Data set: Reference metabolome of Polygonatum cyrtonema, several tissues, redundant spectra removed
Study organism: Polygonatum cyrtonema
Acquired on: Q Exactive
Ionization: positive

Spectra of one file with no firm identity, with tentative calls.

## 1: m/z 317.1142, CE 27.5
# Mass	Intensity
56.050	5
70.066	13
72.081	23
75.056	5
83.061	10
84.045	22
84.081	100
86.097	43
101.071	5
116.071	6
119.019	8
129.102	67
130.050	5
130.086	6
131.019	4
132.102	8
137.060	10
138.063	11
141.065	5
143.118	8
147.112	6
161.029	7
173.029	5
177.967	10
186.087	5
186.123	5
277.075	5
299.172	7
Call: Small ions: 132.102 C6H14NO2+, 129.102 C6H13N2O+, 86.097 C5H12N+, 84.081 C5H10N+, 84.045 C4H6NO+, 83.061 C4H7N2+, 72.081 C4H10N+, 70.066 C4H8N+. Commonly read as 86.097 (leucine or isoleucine immonium), 84.081 (lysine or pipecolate immonium), 84.045 (glutamate or glutamine fragment), though other structures fit. No formula scored well. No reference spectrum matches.

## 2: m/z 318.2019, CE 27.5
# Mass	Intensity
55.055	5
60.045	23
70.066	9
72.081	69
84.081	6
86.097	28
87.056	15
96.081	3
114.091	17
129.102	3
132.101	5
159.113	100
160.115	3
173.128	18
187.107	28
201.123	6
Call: Main product ions: 159.113 C7H15N2O2+, 72.081 C4H10N+. Tentatively Ser-Val-Leu, CC(C)CC(NC(=O)C(NC(=O)C(N)CO)C(C)C)C(=O)O or a related isomer (C14H27N3O5, [M+H]+).
Chance of each structure for C14H27N3O5 [M+H]+: Ser-Val-Ile, CCC(C)C(NC(=O)C(NC(=O)C(N)CO)C(C)C)C(=O)O (0.20); Ser-Val-Leu, CC(C)CC(NC(=O)C(NC(=O)C(N)CO)C(C)C)C(=O)O (0.15); Ser-Leu-Val, CC(C)CC(NC(=O)C(N)CO)C(=O)NC(C(=O)O)C(C)C (0.07); something else (0.58)

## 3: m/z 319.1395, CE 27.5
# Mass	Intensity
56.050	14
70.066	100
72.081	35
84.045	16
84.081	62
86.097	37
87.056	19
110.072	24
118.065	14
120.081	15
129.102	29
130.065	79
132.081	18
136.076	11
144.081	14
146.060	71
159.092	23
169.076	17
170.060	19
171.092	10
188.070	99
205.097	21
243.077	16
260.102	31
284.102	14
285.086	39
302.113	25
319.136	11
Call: Mass differences fit NH3 to 302.113, H2O + NH3 to 284.102. [M+H]+ of C15H18N4O4; probably Asn-Trp, NC(=O)CC(N)C(=O)NC(Cc1c[nH]c2ccccc12)C(=O)O or a near isomer.
Chance of each structure for C15H18N4O4 [M+H]+: Asn-Trp, NC(=O)CC(N)C(=O)NC(Cc1c[nH]c2ccccc12)C(=O)O (0.73); something else (0.27)

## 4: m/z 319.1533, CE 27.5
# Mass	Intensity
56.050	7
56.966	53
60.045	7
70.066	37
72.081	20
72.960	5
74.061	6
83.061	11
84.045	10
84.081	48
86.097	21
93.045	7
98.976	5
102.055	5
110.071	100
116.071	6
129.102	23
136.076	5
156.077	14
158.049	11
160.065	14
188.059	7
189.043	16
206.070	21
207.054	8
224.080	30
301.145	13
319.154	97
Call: Small ions: 156.077 C6H10N3O2+, 129.102 C6H13N2O+, 110.071 C5H8N3+, 86.097 C5H12N+, 84.081 C5H10N+, 84.045 C4H6NO+, 83.061 C4H7N2+, 72.081 C4H10N+. Commonly read as 110.071 (histidine immonium), 86.097 (leucine or isoleucine immonium), 84.081 (lysine or pipecolate immonium), though other structures fit. No formula scored well. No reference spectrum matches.

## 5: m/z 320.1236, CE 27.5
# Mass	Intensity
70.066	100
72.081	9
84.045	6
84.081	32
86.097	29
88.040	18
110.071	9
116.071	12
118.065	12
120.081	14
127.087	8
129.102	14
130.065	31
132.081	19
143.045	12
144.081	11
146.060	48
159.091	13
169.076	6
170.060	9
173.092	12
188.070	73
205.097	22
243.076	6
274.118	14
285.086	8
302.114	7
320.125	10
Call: Mass differences fit CH2O2 to 274.118. Peaks explained: 188.070 C11H10NO2+, 146.060 C9H8NO+, 130.065 C9H8N+, 86.097 C5H12N+, 84.081 C5H10N+, 70.066 C4H8N+. Tentatively aspartyltryptophan, NC(CC(=O)O)C(=O)NC(Cc1c[nH]c2ccccc12)C(=O)O or a related isomer (C15H17N3O5, [M+H]+). Likely class: Carboxylic acids and derivatives.
Chance of each structure for C15H17N3O5 [M+H]+: aspartyltryptophan, NC(CC(=O)O)C(=O)NC(Cc1c[nH]c2ccccc12)C(=O)O (0.70); NC(CC(=O)NC(Cc1c[nH]c2ccccc12)C(=O)O)C(=O)O (0.03); something else (0.27)

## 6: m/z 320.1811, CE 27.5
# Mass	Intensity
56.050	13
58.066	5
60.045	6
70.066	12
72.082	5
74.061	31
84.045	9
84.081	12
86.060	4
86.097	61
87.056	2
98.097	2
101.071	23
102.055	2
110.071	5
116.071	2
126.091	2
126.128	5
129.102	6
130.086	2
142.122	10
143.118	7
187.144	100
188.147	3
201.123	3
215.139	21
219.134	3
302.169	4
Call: Fragments: 187.144 C9H19N2O2+, 86.097 C5H12N+. Ion C13H26N3O6+, likely [M+H]+ of C13H25N3O6; structure open.
Chance of each structure for C13H25N3O6 [M+H]+: Thr-Leu-Ser, CC(C)CC(NC(=O)C(N)C(C)O)C(=O)NC(CO)C(=O)O (0.06); Thr-Ile-Ser, CCC(C)C(NC(=O)C(N)C(C)O)C(=O)NC(CO)C(=O)O (0.04); something else (0.90)

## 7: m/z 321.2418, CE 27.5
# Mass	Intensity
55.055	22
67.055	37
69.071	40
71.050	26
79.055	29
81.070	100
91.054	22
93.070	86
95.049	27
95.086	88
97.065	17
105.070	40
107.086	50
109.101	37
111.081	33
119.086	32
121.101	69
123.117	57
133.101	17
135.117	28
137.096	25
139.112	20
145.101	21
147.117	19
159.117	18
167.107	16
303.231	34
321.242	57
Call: Small ions: 123.117 C9H15+, 121.101 C9H13+, 107.086 C8H11+, 105.070 C8H9+, 95.086 C7H11+, 93.070 C7H9+, 81.070 C6H9+, 69.071 C5H9+. No formula scored well. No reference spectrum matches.

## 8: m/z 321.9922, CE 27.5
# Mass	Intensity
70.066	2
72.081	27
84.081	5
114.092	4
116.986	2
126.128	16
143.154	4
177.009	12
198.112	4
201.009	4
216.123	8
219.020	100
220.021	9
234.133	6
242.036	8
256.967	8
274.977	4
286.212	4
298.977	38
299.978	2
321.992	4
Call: Small ions: 84.081 C5H10N+, 72.081 C4H10N+. No formula scored well. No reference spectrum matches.

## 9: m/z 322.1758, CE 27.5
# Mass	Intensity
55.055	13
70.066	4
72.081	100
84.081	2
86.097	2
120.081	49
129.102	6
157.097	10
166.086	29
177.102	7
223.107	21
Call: Fragment formulas: 223.107 C11H15N2O3+, 166.086 C9H12NO2+, 157.097 C7H13N2O2+, 120.081 C8H10N+, 72.081 C4H10N+, 55.055 C4H7+. Tentatively Val-Gly-Phe, CC(C)C(N)C(=O)NCC(=O)NC(Cc1ccccc1)C(=O)O or a related isomer (C16H23N3O4, [M+H]+). Likely class: Polypeptides.
Chance of each structure for C16H23N3O4 [M+H]+: Val-Gly-Phe, CC(C)C(N)C(=O)NCC(=O)NC(Cc1ccccc1)C(=O)O (0.66); something else (0.34)

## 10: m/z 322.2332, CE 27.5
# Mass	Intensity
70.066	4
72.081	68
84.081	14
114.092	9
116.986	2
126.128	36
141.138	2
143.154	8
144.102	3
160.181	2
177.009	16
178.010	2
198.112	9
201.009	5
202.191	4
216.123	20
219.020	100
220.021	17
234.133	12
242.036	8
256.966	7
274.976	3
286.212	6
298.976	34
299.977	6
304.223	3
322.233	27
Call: Small ions: 143.154 C8H19N2+, 126.128 C8H16N+, 114.092 C6H12NO+, 84.081 C5H10N+, 72.081 C4H10N+. No formula scored well. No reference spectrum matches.

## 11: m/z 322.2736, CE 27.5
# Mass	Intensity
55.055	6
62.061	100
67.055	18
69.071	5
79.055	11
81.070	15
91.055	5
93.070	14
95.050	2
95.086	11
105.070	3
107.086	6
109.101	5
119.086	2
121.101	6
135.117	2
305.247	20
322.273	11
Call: Mass differences fit NH3 to 305.247. Fragments: 305.247 C20H33O2+, 81.070 C6H9+, 67.055 C5H7+, 62.061 C2H8NO+. A weak lead: NAE 18:3, C20H35NO2, [M+H]+.

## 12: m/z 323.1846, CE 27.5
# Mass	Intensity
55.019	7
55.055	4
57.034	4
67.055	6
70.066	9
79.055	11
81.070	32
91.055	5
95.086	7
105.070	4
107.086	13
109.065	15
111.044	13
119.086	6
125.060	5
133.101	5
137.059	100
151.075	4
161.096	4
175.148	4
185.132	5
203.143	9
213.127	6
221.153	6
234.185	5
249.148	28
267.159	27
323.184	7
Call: Main product ions: 267.159 C15H23O4+, 249.148 C15H21O3+, 137.059 C8H9O2+, 81.070 C6H9+. Ion C18H27O5+, likely [M+H]+ of C18H26O5; structure open.

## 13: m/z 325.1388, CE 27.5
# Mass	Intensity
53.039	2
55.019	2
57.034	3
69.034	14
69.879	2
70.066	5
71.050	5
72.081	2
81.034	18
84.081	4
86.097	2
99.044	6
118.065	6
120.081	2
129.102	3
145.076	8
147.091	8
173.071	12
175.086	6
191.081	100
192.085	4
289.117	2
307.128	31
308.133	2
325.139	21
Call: Mass differences fit H2O to 307.128. Assigned ions: 307.128 C15H19N2O5+, 191.081 C10H11N2O2+, 81.034 C5H5O+. [M+H]+ of C15H20N2O6, probably Quinoxalinedione + 2Methyl +, Cc1cc2[nH]c(=O)c(=O)n(CC(O)C(O)C(O)CO)c2cc1C.
Chance of each structure for C15H20N2O6 [M+H]+: Quinoxalinedione + 2Methyl +, Cc1cc2[nH]c(=O)c(=O)n(CC(O)C(O)C(O)CO)c2cc1C (0.82); something else (0.18)

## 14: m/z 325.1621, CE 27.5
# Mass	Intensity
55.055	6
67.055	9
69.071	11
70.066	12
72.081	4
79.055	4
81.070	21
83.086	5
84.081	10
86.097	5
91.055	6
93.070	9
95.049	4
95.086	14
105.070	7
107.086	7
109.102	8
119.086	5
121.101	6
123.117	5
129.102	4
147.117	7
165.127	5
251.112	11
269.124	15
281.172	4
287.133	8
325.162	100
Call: Small ions: 147.117 C11H15+, 109.102 C8H13+, 107.086 C8H11+, 105.070 C8H9+, 95.086 C7H11+, 93.070 C7H9+, 84.081 C5H10N+, 81.070 C6H9+. Commonly read as 84.081 (lysine or pipecolate immonium), though other structures fit. No formula scored well. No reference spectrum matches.

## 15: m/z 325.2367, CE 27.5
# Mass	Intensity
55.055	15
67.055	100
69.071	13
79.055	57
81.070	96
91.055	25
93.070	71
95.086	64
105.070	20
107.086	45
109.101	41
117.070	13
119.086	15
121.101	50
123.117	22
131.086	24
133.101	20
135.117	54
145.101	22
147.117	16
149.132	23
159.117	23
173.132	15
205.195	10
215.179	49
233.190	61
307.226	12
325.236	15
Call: Mass differences fit H2O to 307.226. Peaks explained: 233.190 C16H25O+, 95.086 C7H11+, 93.070 C7H9+, 81.070 C6H9+, 79.055 C6H7+, 67.055 C5H7+. Probably MG 16:3, C19H32O4, as [M+H]+.
